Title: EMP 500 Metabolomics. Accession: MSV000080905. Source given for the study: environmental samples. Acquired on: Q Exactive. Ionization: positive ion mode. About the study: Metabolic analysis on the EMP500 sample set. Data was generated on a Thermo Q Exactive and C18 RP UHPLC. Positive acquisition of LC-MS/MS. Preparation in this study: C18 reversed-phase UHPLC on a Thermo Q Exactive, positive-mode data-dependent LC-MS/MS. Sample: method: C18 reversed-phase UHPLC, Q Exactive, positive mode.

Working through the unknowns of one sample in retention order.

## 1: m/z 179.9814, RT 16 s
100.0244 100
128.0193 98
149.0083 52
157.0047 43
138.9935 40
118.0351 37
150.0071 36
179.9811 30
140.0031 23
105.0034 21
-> Neutral losses: SO3 to 100.0244. No formula scored well. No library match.

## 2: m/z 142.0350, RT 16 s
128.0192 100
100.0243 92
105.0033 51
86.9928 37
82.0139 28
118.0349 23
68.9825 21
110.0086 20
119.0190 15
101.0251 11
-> Probably not a sample metabolite as such: magnesium adduct ion, MgC4H8NO3+. (p = 0.70)

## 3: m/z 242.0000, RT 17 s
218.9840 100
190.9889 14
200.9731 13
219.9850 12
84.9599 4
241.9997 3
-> Reads as inorganic or metal-containing ion. (p = 0.80)

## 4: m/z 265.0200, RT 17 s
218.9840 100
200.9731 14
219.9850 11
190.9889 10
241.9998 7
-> Reads as inorganic or metal-containing ion. (p = 0.80)

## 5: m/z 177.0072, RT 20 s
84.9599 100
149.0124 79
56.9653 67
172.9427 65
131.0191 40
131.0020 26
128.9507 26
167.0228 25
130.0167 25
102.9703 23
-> Probably not a sample metabolite as such: calcium adduct ion, CaC4H9O5+. (p = 0.85)

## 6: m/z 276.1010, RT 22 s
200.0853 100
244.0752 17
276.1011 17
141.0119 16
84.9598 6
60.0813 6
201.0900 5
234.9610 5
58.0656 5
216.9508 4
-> Neutral losses: CH4O to 244.0752. By mass alone: 60.0813 C3H10N+. Tentative formulas, best first: C10H18N3O4S+ (score 0.47, explains 74%). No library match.

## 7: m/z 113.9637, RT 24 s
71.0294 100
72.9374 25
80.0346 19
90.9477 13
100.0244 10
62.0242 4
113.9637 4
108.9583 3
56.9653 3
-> Probably not a sample metabolite as such: iron adduct ion, FeC2H4NO+. This scan alone may not settle the call. (p = 0.95)

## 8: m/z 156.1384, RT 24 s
58.0656 100 C3H8N+
156.1385 30 C9H18NO+ precursor
141.9698 23
140.1434 22
132.9648 11
128.0192 8
83.0493 8 C5H7O+
56.9653 7
100.0243 7
150.9749 4
-> Tentatively Triacetonamine, CC1(C)CC(=O)CC(C)(C)N1 (C9H17NO, [M+H]+). (p = 0.63).
Chance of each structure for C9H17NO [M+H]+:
Triacetonamine, CC1(C)CC(=O)CC(C)(C)N1 (0.63)
2,2,6,6-tetramethylpiperidin-3-one, CC1(C)CCC(=O)C(C)(C)N1 (0.03)
not listed (0.34)

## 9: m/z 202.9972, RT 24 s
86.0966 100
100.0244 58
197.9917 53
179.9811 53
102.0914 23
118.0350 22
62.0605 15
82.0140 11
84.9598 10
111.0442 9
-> No formula scored well. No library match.

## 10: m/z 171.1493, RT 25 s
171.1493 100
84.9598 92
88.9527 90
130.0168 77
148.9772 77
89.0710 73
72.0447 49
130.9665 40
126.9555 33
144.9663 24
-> Tentative composition C9H19N2O+. Some main peaks are unassigned, so the spectrum may be mixed.

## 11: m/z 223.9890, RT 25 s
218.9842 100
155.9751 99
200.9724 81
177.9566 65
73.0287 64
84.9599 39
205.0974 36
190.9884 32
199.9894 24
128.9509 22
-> Reads as inorganic or metal-containing ion. This scan alone may not settle the call. (p = 0.76)

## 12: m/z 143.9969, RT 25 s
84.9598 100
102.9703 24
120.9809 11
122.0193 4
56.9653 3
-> Reads as inorganic or metal-containing ion. (p = 0.80)

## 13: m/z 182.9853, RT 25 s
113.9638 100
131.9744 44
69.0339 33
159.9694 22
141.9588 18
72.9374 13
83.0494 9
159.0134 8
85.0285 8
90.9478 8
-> Reads as inorganic or metal-containing ion. (p = 0.80)

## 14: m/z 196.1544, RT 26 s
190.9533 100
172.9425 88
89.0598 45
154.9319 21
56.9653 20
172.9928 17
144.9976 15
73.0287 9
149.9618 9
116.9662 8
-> Tentative composition C8H22NO4+. Some main peaks are unassigned, so the spectrum may be mixed.

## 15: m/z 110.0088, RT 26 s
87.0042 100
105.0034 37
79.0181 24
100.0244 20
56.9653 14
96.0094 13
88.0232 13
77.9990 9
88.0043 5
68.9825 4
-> Probably not a sample metabolite as such: magnesium adduct ion, MgC3H4NO2+. (p = 0.94)

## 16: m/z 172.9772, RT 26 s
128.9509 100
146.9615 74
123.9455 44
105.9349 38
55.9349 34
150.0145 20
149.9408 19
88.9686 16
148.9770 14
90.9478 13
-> Reads as inorganic or metal-containing ion. (p = 0.80)

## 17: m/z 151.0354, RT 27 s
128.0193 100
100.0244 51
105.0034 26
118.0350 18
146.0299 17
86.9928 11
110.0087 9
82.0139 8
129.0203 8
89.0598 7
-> Probably not a sample metabolite as such: magnesium adduct ion, MgC5H7N2O2+. (p = 0.79)

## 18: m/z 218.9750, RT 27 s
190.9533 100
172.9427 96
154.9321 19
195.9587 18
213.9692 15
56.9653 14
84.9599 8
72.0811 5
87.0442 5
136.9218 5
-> Reads as inorganic or metal-containing ion. (p = 0.80)

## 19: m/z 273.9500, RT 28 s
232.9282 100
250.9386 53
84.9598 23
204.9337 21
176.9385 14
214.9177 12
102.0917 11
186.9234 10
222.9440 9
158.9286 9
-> Reads as inorganic or metal-containing ion. (p = 0.80)

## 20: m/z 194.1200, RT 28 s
194.1178 100 C11H16NO2+ precursor
135.0441 52 C8H7O2+
58.0656 18 C3H8N+
89.0598 17
170.9730 4
133.0859 3
107.0490 2 C7H7O+
142.9779 2
141.9704 2
150.0771 2
-> Likely formula C11H15NO2 ([M+H]+, ion C11H16NO2+). (p = 0.84).
Chance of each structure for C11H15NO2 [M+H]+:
Butyl 4-aminobenzoate, CCCCOC(=O)c1ccc(N)cc1 (0.20)
pentyl pyridine-4-carboxylate, CCCCCOC(=O)c1ccncc1 (0.04)
not listed (0.76)

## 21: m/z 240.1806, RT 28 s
195.1230 100 C8H19O5+
89.0598 85 C4H9O2+
84.9599 46
133.0860 46
234.9610 33
216.9508 22
73.0287 12 C3H5O2+
151.0966 7 C6H15O4+
177.1123 4 C8H17O4+
235.9637 4
-> Tentatively 3,6,9,12-Tetraoxatetradecan-1-ol, CCOCCOCCOCCOCCO (C10H22O5, [M+NH4]+). Likely class: Organooxygen compounds. (p = 0.51).
Chance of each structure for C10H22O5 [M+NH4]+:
3,6,9,12-Tetraoxatetradecan-1-ol, CCOCCOCCOCCOCCO (0.51)
not listed (0.49)

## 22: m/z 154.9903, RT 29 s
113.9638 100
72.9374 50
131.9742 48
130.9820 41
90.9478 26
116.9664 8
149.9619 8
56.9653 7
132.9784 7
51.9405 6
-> Reads as inorganic or metal-containing ion. (p = 0.80)

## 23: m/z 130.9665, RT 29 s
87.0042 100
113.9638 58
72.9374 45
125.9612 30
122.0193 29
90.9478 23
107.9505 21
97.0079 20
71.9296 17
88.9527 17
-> Probably not a sample metabolite as such: iron adduct ion, FeC2H5NO2+. (p = 0.97)

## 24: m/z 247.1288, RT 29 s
72.0811 100 C4H10N+
118.0865 65 C5H12NO2+
84.0446 44 C4H6NO+
184.0968 25 C9H14NO3+
84.9600 22
170.1291 21
130.0500 18 C5H8NO3+
224.9319 17
237.9090 9
230.1022 8 C10H16NO5+
-> Tentatively gamma-glutamylvaline, CC(C)C(NC(=O)CCC(N)C(=O)O)C(=O)O (C10H18N2O5, [M+H]+). Likely class: Carboxylic acids and derivatives. (p = 0.69).
Chance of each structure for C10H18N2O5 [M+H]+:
gamma-glutamylvaline, CC(C)C(NC(=O)CCC(N)C(=O)O)C(=O)O (0.69)
2-amino-5-[[(1S)-1-carboxybutyl]amino]-5-oxopentanoic acid, CCCC(NC(=O)CCC(N)C(=O)O)C(=O)O (0.04)
not listed (0.27)

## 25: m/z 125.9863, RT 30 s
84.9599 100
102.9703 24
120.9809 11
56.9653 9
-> Probably not a sample metabolite as such: calcium adduct ion, CaC3H4NO2+. (p = 0.65)

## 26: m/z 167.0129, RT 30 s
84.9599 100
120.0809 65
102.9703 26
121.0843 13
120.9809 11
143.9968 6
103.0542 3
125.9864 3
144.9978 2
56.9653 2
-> Probably not a sample metabolite as such: calcium adduct ion, CaC5H7N2O2+. (p = 0.86)

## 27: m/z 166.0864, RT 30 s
120.0809 100 C8H10N+ phenylalanine immonium
84.9599 52
102.9703 12
120.9809 6
166.0865 5 C9H12NO2+ precursor
121.0843 4
143.9968 3
131.0492 3
103.0543 3
69.0338 2
-> Likely Phenylalanine, NC(Cc1ccccc1)C(=O)O (C9H11NO2, [M+H]+). (p = 0.83).
Chance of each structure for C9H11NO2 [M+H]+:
Phenylalanine, NC(Cc1ccccc1)C(=O)O (0.83)
not listed (0.17)

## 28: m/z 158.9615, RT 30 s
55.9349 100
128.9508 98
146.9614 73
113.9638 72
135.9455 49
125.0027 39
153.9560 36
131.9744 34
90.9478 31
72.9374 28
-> Reads as inorganic or metal-containing ion. (p = 0.80)

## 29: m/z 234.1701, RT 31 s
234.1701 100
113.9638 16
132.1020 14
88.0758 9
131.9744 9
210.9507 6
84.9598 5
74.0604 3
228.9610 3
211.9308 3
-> The ion is C11H24NO4+. This scan alone may not settle the call.

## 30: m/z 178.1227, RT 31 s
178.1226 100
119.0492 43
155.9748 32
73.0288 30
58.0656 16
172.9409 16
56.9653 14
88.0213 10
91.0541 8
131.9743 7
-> Tentative composition C11H16NO+.
